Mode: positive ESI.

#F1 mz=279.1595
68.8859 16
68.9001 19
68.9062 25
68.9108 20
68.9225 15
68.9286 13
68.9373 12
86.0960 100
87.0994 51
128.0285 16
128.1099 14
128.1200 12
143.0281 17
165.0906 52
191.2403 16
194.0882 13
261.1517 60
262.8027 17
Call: Unknown. Observed at 418 s.

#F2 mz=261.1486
68.8883 4
68.8964 8
68.9014 8
68.9119 5
68.9272 4
68.9441 4
70.9209 4
128.0302 6
128.0810 4
128.0894 4
143.0332 7
147.0804 5 C10H11O+
165.0906 63 C10H13O2+
191.2039 5
191.2469 4
215.1427 7 C15H19O+
217.1216 13 C14H17O2+
243.1375 100 C16H19O2+
Call: Composition C16H21O3+; not identified further. Observed at 419 s.
Chance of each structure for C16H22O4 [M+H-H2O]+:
alpha-Cehc, Cc1c(C)c2c(c(C)c1O)CCC(C)(CCC(=O)O)O2, p=0.30
none of these, p=0.70

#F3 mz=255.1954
68.8801 9
68.8900 7
68.8961 9
68.9021 5
68.9080 6
68.9131 6
68.9184 7
68.9349 6
128.0065 7
128.0144 6
128.0488 7
128.0811 6
143.0321 8
149.1320 22 C11H17+
191.2132 8
219.1736 36 C15H23O+
237.1480 8
237.1842 100 C15H25O2+
Call: Likely formula C15H26O3 ([M+H]+, ion C15H27O3+). Observed at 425 s.
Chance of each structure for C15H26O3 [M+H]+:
3,4-Dihydroxydihydroagarofuran, CC1(C)OC23CC1CCC2(C)CCC(O)C3(C)O, p=0.13
none of these, p=0.87

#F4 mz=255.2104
68.8803 14
68.8863 12
68.8905 12
68.9024 14
68.9105 14
68.9265 15
143.0323 12
145.1007 46 C11H13+
147.1163 100 C11H15+
159.1163 97 C12H15+
161.1319 20 C12H17+
173.1320 86 C13H17+
185.1318 21 C14H17+
187.1472 13 C14H19+
191.1994 14
199.1479 36 C15H19+
227.1799 14
237.1476 16
Call: Best ion formula, uncertain: C19H27+. Observed at 432 s.

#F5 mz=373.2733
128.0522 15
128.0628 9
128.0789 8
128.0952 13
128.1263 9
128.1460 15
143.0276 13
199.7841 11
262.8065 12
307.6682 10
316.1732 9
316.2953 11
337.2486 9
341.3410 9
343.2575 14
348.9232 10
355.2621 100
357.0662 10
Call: Likely formula C24H36O3 ([M+H]+, ion C24H37O3+). Much of the strong signal is not assigned to this ion. Observed at 475 s.

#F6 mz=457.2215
128.1154 14
128.1424 9
128.1649 14
143.0262 11
156.9711 8
199.7839 10
262.8056 12
281.1687 8
316.3478 8
325.1787 8 C21H25O3+
343.2515 13
348.9234 9
351.1941 32 C23H27O3+
369.2052 100 C23H29O4+
381.1683 35 C23H25O5+
399.1789 19 C23H27O6+
421.1994 37 C26H29O5+
439.2111 18 C26H31O6+
Call: Likely formula C26H32O7 ([M+H]+, ion C26H33O7+). Observed at 488 s.
Chance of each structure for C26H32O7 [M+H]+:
Berkeleydione, C=C1C2(C)CC3C(C)=C4CC(=O)OC(C)(C)C4=CCC3(C)C1(C(=O)OC)C(=O)C(C)(O)C2=O, p=0.29
none of these, p=0.71

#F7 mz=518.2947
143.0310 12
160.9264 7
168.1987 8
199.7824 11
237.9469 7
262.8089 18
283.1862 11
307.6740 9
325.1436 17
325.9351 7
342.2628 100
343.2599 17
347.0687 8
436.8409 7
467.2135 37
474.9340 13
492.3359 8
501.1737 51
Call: Best ion formula, uncertain: C25H44NO10+. Much of the strong signal is not assigned to this ion. Observed at 493 s.

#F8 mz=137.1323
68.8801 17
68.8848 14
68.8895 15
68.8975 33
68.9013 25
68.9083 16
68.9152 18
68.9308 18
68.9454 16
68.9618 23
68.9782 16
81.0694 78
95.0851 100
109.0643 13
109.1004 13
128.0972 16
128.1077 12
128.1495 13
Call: Composition C10H17+; not identified further. Much of the strong signal is not assigned to this ion. Observed at 493 s.

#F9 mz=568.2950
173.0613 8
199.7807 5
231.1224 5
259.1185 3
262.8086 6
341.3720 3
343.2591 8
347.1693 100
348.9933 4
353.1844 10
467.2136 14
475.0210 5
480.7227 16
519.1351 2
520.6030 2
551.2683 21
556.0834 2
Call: Precursor loses NH3 to 551.2683. Observed at 527 s.

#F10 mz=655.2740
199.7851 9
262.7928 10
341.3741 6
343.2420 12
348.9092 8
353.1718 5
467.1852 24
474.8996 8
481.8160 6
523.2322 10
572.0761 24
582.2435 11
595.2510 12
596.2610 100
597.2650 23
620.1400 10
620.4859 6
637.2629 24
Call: Precursor loses H2O to 637.2629, C2H4O2 to 595.2510. Observed at 546 s.

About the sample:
Organism or sample type: Homo sapiens
Instrument: LTQ Orbitrap
Sample metadata: time: 120 min; material: urine; method: positive ionization, DDA, LTQ Orbitrap; treatment: bilberry (Vaccinium myrtillus) supplement
Data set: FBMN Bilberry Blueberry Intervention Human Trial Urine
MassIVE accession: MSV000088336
